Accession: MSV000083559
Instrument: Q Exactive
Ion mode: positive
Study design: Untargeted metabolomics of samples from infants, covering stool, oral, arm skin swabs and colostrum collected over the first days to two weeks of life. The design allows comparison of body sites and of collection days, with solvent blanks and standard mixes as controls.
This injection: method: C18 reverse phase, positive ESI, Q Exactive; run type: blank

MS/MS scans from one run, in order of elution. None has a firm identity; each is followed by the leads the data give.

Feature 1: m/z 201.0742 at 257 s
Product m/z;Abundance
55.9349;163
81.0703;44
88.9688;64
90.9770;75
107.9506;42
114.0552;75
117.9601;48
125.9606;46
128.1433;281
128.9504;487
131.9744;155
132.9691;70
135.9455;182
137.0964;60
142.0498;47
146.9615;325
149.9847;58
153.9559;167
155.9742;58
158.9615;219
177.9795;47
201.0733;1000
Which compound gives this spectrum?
Reads as inorganic or metal-containing ion.

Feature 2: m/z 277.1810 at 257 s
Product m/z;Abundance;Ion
57.0704;156;C4H9+
80.9480;113;
82.9450;29;
90.9767;47;
117.0693;33;
154.9688;34;
165.0545;53;C9H9O3+
179.1066;124;C11H15O2+ (C6H10O lost)
235.1693;1000;C15H23O2+ (C2H2O lost)
236.1743;226;
277.1795;953;precursor
Which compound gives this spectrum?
Likely formula C17H24O3 ([M+H]+, ion C17H25O3+).
Chance of each structure for C17H24O3 [M+H]+: (2,6-ditert-butyl-4-formylphenyl) acetate, CC(=O)Oc1c(C(C)(C)C)cc(C=O)cc1C(C)(C)C, p=38%; (2,4-ditert-butyl-6-formylphenyl) acetate, CC(=O)Oc1c(C=O)cc(C(C)(C)C)cc1C(C)(C)C, p=5%; (3,6-ditert-butyl-2-formylphenyl) acetate, CC(=O)Oc1c(C(C)(C)C)ccc(C(C)(C)C)c1C=O, p=3%; CC(=O)OC=C1C=C(C(C)(C)C)C(=O)C(C(C)(C)C)=C1, p=3%; not listed, p=51%

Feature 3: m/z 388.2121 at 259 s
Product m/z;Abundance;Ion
89.0597;398;
90.0632;53;
90.9767;95;
105.0335;212;C7H5O+
115.1494;53;
133.0861;292;
163.0755;1000;C10H11O2+
164.0793;82;
Best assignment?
Ion formula probably C22H30NO5+.

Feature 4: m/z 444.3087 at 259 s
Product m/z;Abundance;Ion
55.0548;180;C4H7+
57.0704;459;C4H9+
58.0737;23;
59.0497;66;C3H7O+
83.0858;231;C6H11+
89.0597;22;
90.9771;24;
98.9843;110;H4O4P+
101.0962;360;C6H13O+
143.0107;111;C2H8O5P+
199.0731;1000;C6H16O5P+
200.0769;41;
299.1616;750;C12H28O6P+
300.1651;92;
399.2510;406;C18H40O7P+ (C2H7N lost)
400.2547;68;
What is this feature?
Likely formula C20H43O7P ([M+NH4]+, ion C20H47NO7P+). Likely class: Organic phosphoric acids and derivatives.

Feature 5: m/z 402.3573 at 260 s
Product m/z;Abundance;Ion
57.0704;31;
59.0608;165;
61.9044;21;
69.0703;21;
71.0860;21;
80.9481;102;
90.9767;28;
101.0961;27;
119.9027;22;
128.9534;27;
160.1593;23;
184.0734;31;
204.8701;23;
283.2628;1000;C18H35O2+
283.2934;49;
284.2661;201;
402.3587;207;precursor
Identity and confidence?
[M]+ of C23H48NO4; a weak lead is 2-hexadecanoyloxyethyl-bis(2-hydroxyethyl)-methylazanium, CCCCCCCCCCCCCCCC(=O)OCC[N+](C)(CCO)CCO or something close to it. A better scan would help confirm this.
Chance of each structure: 2-hexadecanoyloxyethyl-bis(2-hydroxyethyl)-methylazanium, CCCCCCCCCCCCCCCC(=O)OCC[N+](C)(CCO)CCO as [M]+, p=64%; 2-[2-[2-(methylamino)ethoxy]ethoxy]ethyl hexadecanoate, CCCCCCCCCCCCCCCC(=O)OCCOCCOCCNC as [M+H]+, p=3%; not listed, p=33%

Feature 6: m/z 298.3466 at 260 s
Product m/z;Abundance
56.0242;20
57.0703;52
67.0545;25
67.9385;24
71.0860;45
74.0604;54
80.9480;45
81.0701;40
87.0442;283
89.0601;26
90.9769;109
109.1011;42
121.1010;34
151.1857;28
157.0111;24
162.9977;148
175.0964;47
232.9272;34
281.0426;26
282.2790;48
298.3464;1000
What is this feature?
Ion formula probably C20H44N+. The call may need more than this one scan.

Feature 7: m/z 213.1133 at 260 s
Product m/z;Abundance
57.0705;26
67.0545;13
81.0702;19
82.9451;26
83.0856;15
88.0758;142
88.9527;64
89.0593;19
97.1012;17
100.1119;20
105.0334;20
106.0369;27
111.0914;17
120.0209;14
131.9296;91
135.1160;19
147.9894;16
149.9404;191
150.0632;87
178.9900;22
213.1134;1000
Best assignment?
Ion formula probably C12H13N4+. Another ion of the same compound would help confirm this.

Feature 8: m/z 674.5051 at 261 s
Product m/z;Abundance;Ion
54.0411;26;
57.0704;216;C4H9+
59.0497;80;C3H7O+
71.0859;205;C5H11+
85.1011;73;C6H13+
87.0441;211;C4H7O2+
88.0474;49;
89.0598;1000;C4H9O2+
91.9270;46;
117.0910;75;C6H13O2+
133.0859;384;C6H13O3+
177.1120;131;C8H17O4+
210.9540;29;
425.9811;32;
Annotation?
[M+NH4]+ of C33H68O12; a weak lead is CCCCCCCCCCCOCCOCCOCCOCCOCCOCCOCCOCCOCCOCCOCCO or something close to it. Likely class: Organooxygen compounds.
Chance of each structure for C33H68O12 [M+NH4]+: CCCCCCCCCCCOCCOCCOCCOCCOCCOCCOCCOCCOCCOCCOCCO, p=65%; not listed, p=35%
